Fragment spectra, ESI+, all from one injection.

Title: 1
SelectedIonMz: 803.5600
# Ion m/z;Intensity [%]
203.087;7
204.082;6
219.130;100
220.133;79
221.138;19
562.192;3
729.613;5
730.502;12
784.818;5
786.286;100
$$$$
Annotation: Ion formula probably C48H73N4O6+. What was isolated is the M+2 isotope of that ion. tR 14.2 min.

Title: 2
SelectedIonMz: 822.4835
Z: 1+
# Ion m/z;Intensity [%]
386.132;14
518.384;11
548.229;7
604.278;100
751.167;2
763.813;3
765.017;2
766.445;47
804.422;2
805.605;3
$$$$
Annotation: Ion formula probably C48H69KN3O6+. This ion alone may not settle the call. Estimated probability 0.64. tR 14.2 min.
Peaks:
  386.132: C26H21KN+
  518.384: C31H52NO5+
  604.278: C32H43KN3O6+
  766.445: C46H65KNO6+ loss of C2H4N2

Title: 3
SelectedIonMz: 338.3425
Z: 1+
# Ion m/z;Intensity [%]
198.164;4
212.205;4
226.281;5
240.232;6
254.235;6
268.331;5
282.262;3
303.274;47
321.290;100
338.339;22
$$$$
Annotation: Ion formula C22H44NO+; adduct and structure open. This scan alone may not settle the call. Some main peaks are unassigned, so the spectrum may be mixed. tR 14.3 min.

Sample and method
Source: Homo sapiens
Mass spectrometer: LTQ Velos ETD
This injection: method: lipidomics LC-MS/MS positive mode; material: cerebrospinal fluid; clinical group: reference population (no known metabolic disease)
Study: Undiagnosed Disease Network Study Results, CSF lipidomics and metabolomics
